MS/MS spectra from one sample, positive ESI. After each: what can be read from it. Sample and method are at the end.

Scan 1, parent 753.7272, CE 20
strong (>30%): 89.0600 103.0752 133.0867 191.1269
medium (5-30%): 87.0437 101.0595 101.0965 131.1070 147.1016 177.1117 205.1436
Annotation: By mass alone: 89.0600 C4H9O2+, 87.0437 C4H7O2+. Possible markers: 89.0600 (polyethylene glycol unit). The spectrum may be mixed. It comes off at 192 s.

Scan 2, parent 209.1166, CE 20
strong (>30%): 89.0598 195.1242
medium (5-30%): 87.0445 [C4H7O2+] 133.0859
Annotation: Best ion formula, uncertain: C12H17O3+. Confidence 0.90. It comes off at 193 s.

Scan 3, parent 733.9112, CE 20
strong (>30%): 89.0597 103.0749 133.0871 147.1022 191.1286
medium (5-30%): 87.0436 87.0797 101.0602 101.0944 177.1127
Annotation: By mass alone: 89.0597 C4H9O2+, 87.0436 C4H7O2+. Possible markers: 89.0597 (polyethylene glycol unit). The spectrum may be mixed. It comes off at 194 s.

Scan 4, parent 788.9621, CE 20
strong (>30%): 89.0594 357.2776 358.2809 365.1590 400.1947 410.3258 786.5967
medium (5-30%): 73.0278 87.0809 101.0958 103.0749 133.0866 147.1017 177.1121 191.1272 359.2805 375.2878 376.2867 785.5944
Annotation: By mass alone: 89.0594 C4H9O2+, 73.0278 C3H5O2+. Possible markers: 89.0594 (polyethylene glycol unit). The spectrum may be mixed. It comes off at 194 s.

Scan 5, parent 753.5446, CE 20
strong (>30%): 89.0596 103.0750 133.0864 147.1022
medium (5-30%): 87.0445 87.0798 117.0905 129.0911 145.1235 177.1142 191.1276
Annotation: By mass alone: 89.0596 C4H9O2+, 87.0445 C4H7O2+. Possible markers: 89.0596 (polyethylene glycol unit). The spectrum may be mixed. It comes off at 195 s.

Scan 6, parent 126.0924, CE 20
strong (>30%): 70.0657 [C4H8N+ (loss of C3H4O)] 100.0751 [C5H10NO+ (loss of C2H2)] 126.0914 [C7H12NO+ precursor]
Annotation: Ion C7H12NO+, likely [M+H]+ of C7H11NO; structure open. A better scan would help confirm this. Confidence 0.77. It comes off at 197 s.

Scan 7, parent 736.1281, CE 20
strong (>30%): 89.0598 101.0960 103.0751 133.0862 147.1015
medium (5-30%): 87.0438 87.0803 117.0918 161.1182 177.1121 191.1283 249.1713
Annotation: Ranked ion formulas (unconfirmed): C31H31NO18P+ (100% of fragment height). By mass alone: 89.0598 C4H9O2+, 87.0438 C4H7O2+. Possible markers: 89.0598 (polyethylene glycol unit). The spectrum may be mixed. It comes off at 198 s.

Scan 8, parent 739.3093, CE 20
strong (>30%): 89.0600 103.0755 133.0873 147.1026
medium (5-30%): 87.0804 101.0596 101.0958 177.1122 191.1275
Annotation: Ranked ion formulas (unconfirmed): C43H47O11+ (100% of fragment height). By mass alone: 89.0600 C4H9O2+. Possible markers: 89.0600 (polyethylene glycol unit). The spectrum may be mixed. It comes off at 200 s.

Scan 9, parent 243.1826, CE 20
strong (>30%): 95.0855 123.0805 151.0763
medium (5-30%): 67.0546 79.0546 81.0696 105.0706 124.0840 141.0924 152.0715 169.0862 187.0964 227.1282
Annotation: Ranked ion formulas (unconfirmed): C11H23N4O2+ (68% of fragment height). The spectrum may be mixed. It comes off at 204 s.

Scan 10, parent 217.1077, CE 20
strong (>30%): 95.0855 [C7H11+] 123.0820 [C8H11O+ (loss of C2H6O4)] 151.0754 [C9H11O2+ (loss of CH6O3)]
Annotation: Best ion formula, uncertain: C10H17O5+. This ion alone may not settle the call. Confidence 0.78. It comes off at 208 s.

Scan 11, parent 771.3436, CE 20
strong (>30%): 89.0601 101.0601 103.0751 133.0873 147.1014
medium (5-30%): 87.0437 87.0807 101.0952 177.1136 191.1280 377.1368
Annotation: By mass alone: 89.0601 C4H9O2+, 87.0437 C4H7O2+. Possible markers: 89.0601 (polyethylene glycol unit). The spectrum may be mixed. It comes off at 209 s.

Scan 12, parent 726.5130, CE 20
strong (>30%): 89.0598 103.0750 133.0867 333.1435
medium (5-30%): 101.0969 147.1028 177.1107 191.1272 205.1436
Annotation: Ranked ion formulas (unconfirmed): C40H72NO10+ (100% of fragment height). By mass alone: 89.0598 C4H9O2+. Possible markers: 89.0598 (polyethylene glycol unit). The spectrum may be mixed. It comes off at 209 s.

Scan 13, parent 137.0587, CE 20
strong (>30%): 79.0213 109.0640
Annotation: Best ion formula, uncertain: C8H9O2+. Possibly formed in the source. Some main peaks are unassigned, so the spectrum may be mixed. It comes off at 210 s.

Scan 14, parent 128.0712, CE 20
strong (>30%): 70.0650 [C4H8N+ (loss of C2H2O2)] 98.0602 [C5H8NO+ (loss of CH2O)] 100.0754 [C5H10NO+ (loss of CO)] 126.0924
Annotation: Best ion formula, uncertain: C6H10NO2+. Confidence 0.55. It comes off at 212 s.

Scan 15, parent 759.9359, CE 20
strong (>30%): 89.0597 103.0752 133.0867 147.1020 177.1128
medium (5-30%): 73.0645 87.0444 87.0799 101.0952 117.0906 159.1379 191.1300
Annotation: By mass alone: 89.0597 C4H9O2+, 87.0444 C4H7O2+. Possible markers: 89.0597 (polyethylene glycol unit). The spectrum may be mixed. It comes off at 213 s.

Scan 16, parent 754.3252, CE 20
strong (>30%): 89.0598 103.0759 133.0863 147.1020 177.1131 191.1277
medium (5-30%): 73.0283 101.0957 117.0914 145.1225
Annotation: Ranked ion formulas (unconfirmed): C36H52NO16+ (100% of fragment height). By mass alone: 89.0598 C4H9O2+, 73.0283 C3H5O2+. Possible markers: 89.0598 (polyethylene glycol unit). The spectrum may be mixed. It comes off at 215 s.

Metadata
Sample origin: Homo sapiens
Acquired on: Bruker Impact II QqTOF
Preparation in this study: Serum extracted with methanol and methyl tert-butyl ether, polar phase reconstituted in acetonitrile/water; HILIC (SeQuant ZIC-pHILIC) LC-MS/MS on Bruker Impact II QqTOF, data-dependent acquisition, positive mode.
Run details: clinical group: compensated NAFLD-related cirrhosis; material: serum; method: HILIC; SeQuant ZIC-pHILIC Column; Bruker Impact II QqTOF; chromatography: HILIC; SeQuant ZIC-pHILIC Column
Study: Cirrhosis-related metabolomics study
